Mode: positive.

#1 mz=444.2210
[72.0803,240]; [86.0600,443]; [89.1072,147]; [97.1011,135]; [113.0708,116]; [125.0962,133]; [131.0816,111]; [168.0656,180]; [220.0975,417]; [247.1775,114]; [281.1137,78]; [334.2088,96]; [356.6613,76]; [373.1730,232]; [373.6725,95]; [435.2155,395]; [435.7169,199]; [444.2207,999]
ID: Fragments with one fitting formula: 113.0708 C5H9N2O+, 97.1011 C7H13+, 89.1072 C4H13N2+, 86.0600 C4H8NO+, 72.0803 C4H10N+. RT = 5.2 min

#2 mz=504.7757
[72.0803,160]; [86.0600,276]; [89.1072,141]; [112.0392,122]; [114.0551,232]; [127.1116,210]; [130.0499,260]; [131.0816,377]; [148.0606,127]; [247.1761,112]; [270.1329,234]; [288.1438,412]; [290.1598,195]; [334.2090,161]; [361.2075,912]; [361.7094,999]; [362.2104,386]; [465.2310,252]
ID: Fragments with one fitting formula: 130.0499 C5H8NO3+, 114.0551 C5H8NO2+, 112.0392 C5H6NO2+, 89.1072 C4H13N2+, 86.0600 C4H8NO+, 72.0803 C4H10N+. RT = 5.0 min

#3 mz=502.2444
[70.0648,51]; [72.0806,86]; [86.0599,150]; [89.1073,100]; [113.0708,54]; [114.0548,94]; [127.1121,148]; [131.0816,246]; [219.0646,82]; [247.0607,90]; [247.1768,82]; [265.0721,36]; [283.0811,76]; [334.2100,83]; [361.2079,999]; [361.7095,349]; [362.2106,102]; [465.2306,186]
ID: Fragments with one fitting formula: 114.0548 C5H8NO2+, 113.0708 C5H9N2O+, 89.1073 C4H13N2+, 86.0599 C4H8NO+, 72.0806 C4H10N+, 70.0648 C4H8N+. RT = 5.0 min

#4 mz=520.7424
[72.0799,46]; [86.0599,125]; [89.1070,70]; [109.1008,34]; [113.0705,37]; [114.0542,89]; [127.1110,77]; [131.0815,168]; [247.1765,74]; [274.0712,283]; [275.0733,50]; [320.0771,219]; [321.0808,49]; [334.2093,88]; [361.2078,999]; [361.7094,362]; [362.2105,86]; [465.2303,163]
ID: Fragments with one fitting formula: 89.1070 C4H13N2+, 86.0599 C4H8NO+. RT = 4.9 min

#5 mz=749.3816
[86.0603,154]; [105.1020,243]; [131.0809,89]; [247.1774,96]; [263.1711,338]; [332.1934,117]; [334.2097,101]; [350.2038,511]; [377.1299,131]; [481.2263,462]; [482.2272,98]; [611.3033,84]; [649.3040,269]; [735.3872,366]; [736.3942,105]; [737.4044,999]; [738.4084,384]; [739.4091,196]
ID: Fragments with one fitting formula: 105.1020 C4H13N2O+, 86.0603 C4H8NO+. RT = 2.0 min

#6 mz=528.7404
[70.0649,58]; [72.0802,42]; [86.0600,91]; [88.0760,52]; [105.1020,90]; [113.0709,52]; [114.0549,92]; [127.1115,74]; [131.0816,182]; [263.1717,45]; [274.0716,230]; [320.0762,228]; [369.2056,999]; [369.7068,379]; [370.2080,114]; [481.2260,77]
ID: Fragments with one fitting formula: 114.0549 C5H8NO2+, 113.0709 C5H9N2O+, 105.1020 C4H13N2O+, 88.0760 C4H10NO+, 86.0600 C4H8NO+, 70.0649 C4H8N+. RT = 4.9 min

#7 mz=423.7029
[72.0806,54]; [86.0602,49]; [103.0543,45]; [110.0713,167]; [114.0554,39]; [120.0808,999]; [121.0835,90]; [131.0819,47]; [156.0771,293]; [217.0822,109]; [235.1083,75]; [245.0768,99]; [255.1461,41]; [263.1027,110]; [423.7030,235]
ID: Fragments with one fitting formula: 120.0808 C8H10N+, 72.0806 C4H10N+. Possible markers: 120.0808 (phenylalanine immonium). RT = 3.8 min

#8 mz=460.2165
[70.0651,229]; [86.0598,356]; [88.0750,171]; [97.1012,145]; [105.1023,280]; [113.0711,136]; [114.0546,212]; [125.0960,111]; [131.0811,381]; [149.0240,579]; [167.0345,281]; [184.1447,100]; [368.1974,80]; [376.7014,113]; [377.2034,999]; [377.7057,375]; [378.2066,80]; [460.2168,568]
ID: Fragments with one fitting formula: 114.0546 C5H8NO2+, 113.0711 C5H9N2O+, 105.1023 C4H13N2O+, 97.1012 C7H13+, 88.0750 C4H10NO+, 86.0598 C4H8NO+, 70.0651 C4H8N+. Possible markers: 70.0651 (proline immonium). RT = 4.3 min

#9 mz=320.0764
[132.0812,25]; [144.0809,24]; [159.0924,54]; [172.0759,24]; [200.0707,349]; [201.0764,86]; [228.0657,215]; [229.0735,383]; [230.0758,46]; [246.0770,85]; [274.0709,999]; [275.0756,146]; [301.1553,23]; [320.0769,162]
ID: Likely formula C15H13NO7 ([M+H]+, ion C15H14NO7+). (p = 0.84). RT = 4.9 min.
Peak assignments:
- 200.0707 = C12H10NO2+
- 228.0657 = C13H10NO3+
- 246.0770 = C13H12NO4+
- 274.0709 = C14H12NO5+
- 320.0769 = precursor

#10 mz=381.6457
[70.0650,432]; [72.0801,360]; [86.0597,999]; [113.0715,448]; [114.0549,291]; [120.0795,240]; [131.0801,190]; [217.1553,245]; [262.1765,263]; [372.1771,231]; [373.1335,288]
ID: Fragments with one fitting formula: 114.0549 C5H8NO2+, 113.0715 C5H9N2O+, 86.0597 C4H8NO+, 72.0801 C4H10N+, 70.0650 C4H8N+. Possible markers: 70.0650 (proline immonium). RT = 1.0 min

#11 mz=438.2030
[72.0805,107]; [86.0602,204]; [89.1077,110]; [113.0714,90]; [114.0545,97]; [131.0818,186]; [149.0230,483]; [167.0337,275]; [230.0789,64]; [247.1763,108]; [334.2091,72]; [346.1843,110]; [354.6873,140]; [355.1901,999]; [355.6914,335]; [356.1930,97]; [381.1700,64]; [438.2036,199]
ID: Fragments with one fitting formula: 114.0545 C5H8NO2+, 113.0714 C5H9N2O+, 89.1077 C4H13N2+, 86.0602 C4H8NO+, 72.0805 C4H10N+. RT = 1.3 min

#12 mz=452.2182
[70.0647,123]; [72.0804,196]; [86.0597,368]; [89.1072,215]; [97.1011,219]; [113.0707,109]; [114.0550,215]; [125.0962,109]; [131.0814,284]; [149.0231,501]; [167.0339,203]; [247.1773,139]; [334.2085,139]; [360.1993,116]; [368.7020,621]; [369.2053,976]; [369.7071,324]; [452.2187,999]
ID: Fragments with one fitting formula: 114.0550 C5H8NO2+, 113.0707 C5H9N2O+, 97.1011 C7H13+, 89.1072 C4H13N2+, 86.0597 C4H8NO+, 72.0804 C4H10N+, 70.0647 C4H8N+. RT = 4.8 min

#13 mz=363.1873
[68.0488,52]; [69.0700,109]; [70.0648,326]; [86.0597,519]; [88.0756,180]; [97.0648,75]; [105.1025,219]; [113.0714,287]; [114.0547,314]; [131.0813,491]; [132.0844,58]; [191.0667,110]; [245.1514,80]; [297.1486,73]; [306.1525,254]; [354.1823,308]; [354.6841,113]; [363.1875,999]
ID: Fragments with one fitting formula: 114.0547 C5H8NO2+, 113.0714 C5H9N2O+, 105.1025 C4H13N2O+, 88.0756 C4H10NO+, 86.0597 C4H8NO+, 70.0648 C4H8N+, 69.0700 C5H9+. Possible markers: 70.0648 (proline immonium). RT = 1.1 min

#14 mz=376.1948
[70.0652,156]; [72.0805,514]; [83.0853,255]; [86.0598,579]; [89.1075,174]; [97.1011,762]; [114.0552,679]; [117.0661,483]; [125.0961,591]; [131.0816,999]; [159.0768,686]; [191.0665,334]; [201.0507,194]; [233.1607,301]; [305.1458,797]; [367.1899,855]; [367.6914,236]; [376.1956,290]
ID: Fragments with one fitting formula: 114.0552 C5H8NO2+, 97.1011 C7H13+, 89.1075 C4H13N2+, 86.0598 C4H8NO+, 83.0853 C6H11+, 72.0805 C4H10N+, 70.0652 C4H8N+. Possible markers: 70.0652 (proline immonium). RT = 5.4 min

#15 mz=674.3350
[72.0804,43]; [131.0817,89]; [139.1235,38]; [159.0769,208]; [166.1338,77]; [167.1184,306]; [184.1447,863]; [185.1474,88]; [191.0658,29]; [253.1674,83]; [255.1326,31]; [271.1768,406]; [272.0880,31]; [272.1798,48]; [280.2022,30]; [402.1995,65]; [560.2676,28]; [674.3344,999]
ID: Best ion formula, uncertain: C28H48N7O12+. (p = 0.64). RT = 1.7 min.
Peak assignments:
- 72.0804 = C4H10N+
- 139.1235 = C8H15N2+
- 159.0769 = C6H11N2O3+
- 166.1338 = C9H16N3+
- 167.1184 = C9H15N2O+
- 184.1447 = C9H18N3O+
- 271.1768 = C12H23N4O3+
- 674.3344 = precursor

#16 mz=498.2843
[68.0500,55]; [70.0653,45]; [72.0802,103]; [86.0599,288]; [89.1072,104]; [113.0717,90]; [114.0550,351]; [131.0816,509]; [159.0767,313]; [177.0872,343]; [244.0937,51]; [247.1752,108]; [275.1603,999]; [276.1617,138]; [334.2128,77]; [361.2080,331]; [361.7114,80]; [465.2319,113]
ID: Fragments with one fitting formula: 114.0550 C5H8NO2+, 113.0717 C5H9N2O+, 89.1072 C4H13N2+, 86.0599 C4H8NO+, 72.0802 C4H10N+, 68.0500 C4H6N+. RT = 5.0 min

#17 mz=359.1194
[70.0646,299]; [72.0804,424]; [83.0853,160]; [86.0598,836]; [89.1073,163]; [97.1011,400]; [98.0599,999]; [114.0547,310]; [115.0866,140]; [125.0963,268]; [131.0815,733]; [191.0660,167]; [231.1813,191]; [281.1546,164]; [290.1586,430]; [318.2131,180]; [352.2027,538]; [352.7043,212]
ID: Fragments with one fitting formula: 115.0866 C5H11N2O+, 114.0547 C5H8NO2+, 97.1011 C7H13+, 89.1073 C4H13N2+, 86.0598 C4H8NO+, 83.0853 C6H11+, 72.0804 C4H10N+, 70.0646 C4H8N+. Possible markers: 70.0646 (proline immonium). Candidate ion formulas, none certain: C13H19N4O8+ (score 0.08, explains 72%). RT = 2.8 min

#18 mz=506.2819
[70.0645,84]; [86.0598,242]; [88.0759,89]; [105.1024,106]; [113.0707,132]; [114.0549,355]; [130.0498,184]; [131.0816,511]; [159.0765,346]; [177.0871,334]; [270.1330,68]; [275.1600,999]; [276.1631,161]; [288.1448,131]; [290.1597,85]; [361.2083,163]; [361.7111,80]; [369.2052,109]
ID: Fragments with one fitting formula: 130.0498 C5H8NO3+, 114.0549 C5H8NO2+, 113.0707 C5H9N2O+, 105.1024 C4H13N2O+, 88.0759 C4H10NO+, 86.0598 C4H8NO+, 70.0645 C4H8N+. RT = 5.0 min

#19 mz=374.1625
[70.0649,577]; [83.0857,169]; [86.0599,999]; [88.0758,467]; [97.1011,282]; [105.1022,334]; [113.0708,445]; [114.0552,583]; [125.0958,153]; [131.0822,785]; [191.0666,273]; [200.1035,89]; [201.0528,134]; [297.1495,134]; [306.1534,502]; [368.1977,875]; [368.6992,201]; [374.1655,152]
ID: Fragments with one fitting formula: 114.0552 C5H8NO2+, 113.0708 C5H9N2O+, 105.1022 C4H13N2O+, 97.1011 C7H13+, 88.0758 C4H10NO+, 86.0599 C4H8NO+, 83.0857 C6H11+, 70.0649 C4H8N+. Possible markers: 70.0649 (proline immonium). RT = 1.5 min

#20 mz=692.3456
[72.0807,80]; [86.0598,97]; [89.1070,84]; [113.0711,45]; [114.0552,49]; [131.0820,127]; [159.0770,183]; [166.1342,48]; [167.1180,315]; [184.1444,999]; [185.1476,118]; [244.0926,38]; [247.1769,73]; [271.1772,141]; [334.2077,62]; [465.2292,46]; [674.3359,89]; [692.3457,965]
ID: Best ion formula, uncertain: C28H50N7O13+. (p = 0.61). RT = 1.6 min.
Peak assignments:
- 72.0807 = C4H10N+
- 86.0598 = C4H8NO+
- 89.1070 = C4H13N2+
- 113.0711 = C5H9N2O+
- 114.0552 = C5H8NO2+
- 159.0770 = C6H11N2O3+
- 166.1342 = C9H16N3+
- 167.1180 = C9H15N2O+
- 184.1444 = C9H18N3O+
- 247.1769 = C10H23N4O3+
- 271.1772 = C12H23N4O3+
- 334.2077 = C13H28N5O5+
- 674.3359 = C28H48N7O12+
- 692.3457 = precursor

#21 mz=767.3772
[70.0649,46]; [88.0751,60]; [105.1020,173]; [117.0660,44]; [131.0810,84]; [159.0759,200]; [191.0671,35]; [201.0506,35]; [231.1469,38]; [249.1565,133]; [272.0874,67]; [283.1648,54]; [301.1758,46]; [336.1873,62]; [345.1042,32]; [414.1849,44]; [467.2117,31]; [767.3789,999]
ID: Fragments with one fitting formula: 105.1020 C4H13N2O+, 88.0751 C4H10NO+, 70.0649 C4H8N+. Possible markers: 70.0649 (proline immonium). RT = 5.3 min

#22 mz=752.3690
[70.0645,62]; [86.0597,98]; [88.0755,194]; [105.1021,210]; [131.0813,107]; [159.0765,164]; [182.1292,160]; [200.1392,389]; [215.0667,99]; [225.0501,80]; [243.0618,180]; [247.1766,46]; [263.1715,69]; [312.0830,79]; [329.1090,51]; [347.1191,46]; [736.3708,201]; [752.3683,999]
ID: Fragments with one fitting formula: 105.1021 C4H13N2O+, 88.0755 C4H10NO+, 86.0597 C4H8NO+, 70.0645 C4H8N+. Possible markers: 70.0645 (proline immonium). RT = 4.5 min

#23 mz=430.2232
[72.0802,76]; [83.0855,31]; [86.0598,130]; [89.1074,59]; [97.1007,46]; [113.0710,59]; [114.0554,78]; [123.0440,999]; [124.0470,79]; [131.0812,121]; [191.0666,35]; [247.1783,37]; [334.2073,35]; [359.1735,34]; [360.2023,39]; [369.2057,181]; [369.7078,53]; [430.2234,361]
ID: Fragments with one fitting formula: 114.0554 C5H8NO2+, 113.0710 C5H9N2O+, 89.1074 C4H13N2+, 86.0598 C4H8NO+, 72.0802 C4H10N+. RT = 5.1 min

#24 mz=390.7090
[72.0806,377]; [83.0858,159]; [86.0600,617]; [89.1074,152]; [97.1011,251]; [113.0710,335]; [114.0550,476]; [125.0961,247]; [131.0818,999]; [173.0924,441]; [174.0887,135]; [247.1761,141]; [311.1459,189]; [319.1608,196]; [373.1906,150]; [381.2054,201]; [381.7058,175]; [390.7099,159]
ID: Fragments with one fitting formula: 114.0550 C5H8NO2+, 113.0710 C5H9N2O+, 97.1011 C7H13+, 89.1074 C4H13N2+, 86.0600 C4H8NO+, 83.0858 C6H11+, 72.0806 C4H10N+. RT = 4.7 min

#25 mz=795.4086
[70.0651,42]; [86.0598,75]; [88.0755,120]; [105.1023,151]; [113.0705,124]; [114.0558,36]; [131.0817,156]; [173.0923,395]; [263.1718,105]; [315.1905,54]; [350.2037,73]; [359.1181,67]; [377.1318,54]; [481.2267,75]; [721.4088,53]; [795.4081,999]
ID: Mass differences fit C2H2O3 to 721.4088. Fragments with one fitting formula: 114.0558 C5H8NO2+, 113.0705 C5H9N2O+, 105.1023 C4H13N2O+, 88.0755 C4H10NO+, 86.0598 C4H8NO+, 70.0651 C4H8N+. RT = 4.8 min

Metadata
Species: Burkholderia cenocepacia
Mass spectrometer: impact II
Genotype: hmgA mutant (pyomelanin-producing)
Strain: K56-2
Medium: M9 minimal medium
Method: positive mode, impact II
Study: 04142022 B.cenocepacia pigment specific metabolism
